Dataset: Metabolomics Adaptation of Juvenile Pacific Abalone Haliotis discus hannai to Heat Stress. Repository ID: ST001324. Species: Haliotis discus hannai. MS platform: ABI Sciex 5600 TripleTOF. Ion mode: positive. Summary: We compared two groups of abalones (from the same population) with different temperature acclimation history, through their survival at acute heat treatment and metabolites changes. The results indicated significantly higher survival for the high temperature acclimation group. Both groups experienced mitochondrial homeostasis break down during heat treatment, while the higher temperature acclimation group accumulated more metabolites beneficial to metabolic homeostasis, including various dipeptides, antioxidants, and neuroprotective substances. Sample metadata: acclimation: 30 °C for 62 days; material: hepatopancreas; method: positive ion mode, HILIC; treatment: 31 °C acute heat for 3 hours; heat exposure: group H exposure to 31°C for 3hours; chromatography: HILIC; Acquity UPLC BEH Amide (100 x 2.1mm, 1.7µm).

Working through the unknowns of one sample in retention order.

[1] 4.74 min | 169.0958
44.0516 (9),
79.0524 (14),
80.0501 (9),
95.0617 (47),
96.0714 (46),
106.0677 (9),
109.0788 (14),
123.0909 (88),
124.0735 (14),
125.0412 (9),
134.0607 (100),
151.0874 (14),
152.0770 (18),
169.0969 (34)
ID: C8H13N2O2+; most likely C8H12N2O2 as [M+H]+. No structure assigned.

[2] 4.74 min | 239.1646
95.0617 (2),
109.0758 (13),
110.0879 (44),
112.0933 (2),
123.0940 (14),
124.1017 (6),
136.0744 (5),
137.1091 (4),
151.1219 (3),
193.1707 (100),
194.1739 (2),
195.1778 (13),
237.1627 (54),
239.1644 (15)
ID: Neutral losses: CO2 to 195.1778. Formula: undetermined. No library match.

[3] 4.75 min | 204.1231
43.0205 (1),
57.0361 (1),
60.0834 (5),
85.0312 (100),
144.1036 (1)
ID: Ion formula probably C9H18NO4+. This spectrum alone may not be enough to confirm it. Much of the strong signal is not assigned to this ion.

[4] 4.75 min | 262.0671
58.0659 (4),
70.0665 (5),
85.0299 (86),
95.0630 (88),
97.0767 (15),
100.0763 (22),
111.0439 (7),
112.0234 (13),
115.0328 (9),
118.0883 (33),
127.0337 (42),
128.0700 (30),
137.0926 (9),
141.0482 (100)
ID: Fragments with one fitting formula: 70.0665 C4H8N+. Formula: undetermined. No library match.

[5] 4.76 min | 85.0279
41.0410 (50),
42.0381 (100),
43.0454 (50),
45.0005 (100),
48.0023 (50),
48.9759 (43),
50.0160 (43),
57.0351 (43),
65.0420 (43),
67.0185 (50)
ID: Ion formula probably C4H5O2+. Much of the strong signal is not assigned to this ion.

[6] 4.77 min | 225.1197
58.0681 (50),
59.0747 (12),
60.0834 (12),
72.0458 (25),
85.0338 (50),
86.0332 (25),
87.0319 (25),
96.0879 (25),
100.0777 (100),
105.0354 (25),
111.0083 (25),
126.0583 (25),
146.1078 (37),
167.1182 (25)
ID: Formula: undetermined. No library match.

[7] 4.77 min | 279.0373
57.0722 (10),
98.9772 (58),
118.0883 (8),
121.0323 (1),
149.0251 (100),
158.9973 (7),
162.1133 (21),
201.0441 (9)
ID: Neutral losses: C6H12O6 to 98.9772. Formula: undetermined. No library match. The spectrum may be mixed.

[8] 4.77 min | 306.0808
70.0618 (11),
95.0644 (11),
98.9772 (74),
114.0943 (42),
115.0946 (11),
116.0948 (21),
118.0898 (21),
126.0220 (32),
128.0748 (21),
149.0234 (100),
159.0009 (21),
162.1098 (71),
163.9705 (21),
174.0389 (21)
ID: Ion formula C10H13N5NaO5+; adduct and structure open. This ion alone may not settle the call. Much of the strong signal is not assigned to this ion.

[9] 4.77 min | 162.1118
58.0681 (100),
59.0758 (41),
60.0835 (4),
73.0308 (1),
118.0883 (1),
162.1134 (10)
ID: Ion formula probably C7H16NO3+. This spectrum alone may not be enough to confirm it. Much of the strong signal is not assigned to this ion.

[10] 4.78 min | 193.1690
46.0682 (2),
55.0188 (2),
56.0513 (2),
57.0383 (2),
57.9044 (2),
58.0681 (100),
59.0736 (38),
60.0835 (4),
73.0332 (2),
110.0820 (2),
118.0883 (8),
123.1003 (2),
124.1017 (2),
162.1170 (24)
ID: Ion formula probably C12H21N2+. Much of the strong signal is not assigned to this ion.

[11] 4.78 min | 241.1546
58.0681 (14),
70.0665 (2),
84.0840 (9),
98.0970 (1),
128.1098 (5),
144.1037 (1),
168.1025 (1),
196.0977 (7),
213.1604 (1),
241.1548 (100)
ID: Ion formula probably C12H21N2O3+. This ion alone may not settle the call.

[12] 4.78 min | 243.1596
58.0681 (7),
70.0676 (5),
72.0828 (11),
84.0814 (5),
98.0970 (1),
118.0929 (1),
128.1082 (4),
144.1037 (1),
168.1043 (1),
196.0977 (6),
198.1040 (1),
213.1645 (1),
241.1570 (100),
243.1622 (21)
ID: Fragments with one fitting formula: 84.0814 C5H10N+, 72.0828 C4H10N+. Formula: undetermined. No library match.

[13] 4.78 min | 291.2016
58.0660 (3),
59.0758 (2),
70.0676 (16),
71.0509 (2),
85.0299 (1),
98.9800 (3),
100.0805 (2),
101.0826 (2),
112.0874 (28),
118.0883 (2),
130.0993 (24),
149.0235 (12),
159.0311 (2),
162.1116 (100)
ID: Formula candidates: C12H27N4O4+ (score 0.65, explains 73%). The first would be C12H26N4O4 as [M+H]+. Under C12H27N4O4+: fragment formulas: 149.0235 C8H5O3+, 130.0993 C5H12N3O+, 112.0874 C5H10N3+. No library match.

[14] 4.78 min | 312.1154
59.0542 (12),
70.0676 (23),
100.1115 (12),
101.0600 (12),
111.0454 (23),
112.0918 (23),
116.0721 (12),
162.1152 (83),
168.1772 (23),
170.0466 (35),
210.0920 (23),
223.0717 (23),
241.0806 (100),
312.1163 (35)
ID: Fragments with one fitting formula: 116.0721 C5H10NO2+, 100.1115 C6H14N+. Formula: undetermined. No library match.

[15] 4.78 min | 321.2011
59.9028 (1),
60.0813 (9) C3H10N+,
85.0325 (53),
101.0783 (1),
144.1054 (4),
145.0516 (21) C6H9O4+ loss of C8H20N2O2,
149.0286 (2),
192.1759 (1),
204.1243 (100) C9H18NO4+ loss of C5H11NO2,
204.9342 (1)
ID: Ion formula probably C14H29N2O6+. (p = 0.67)
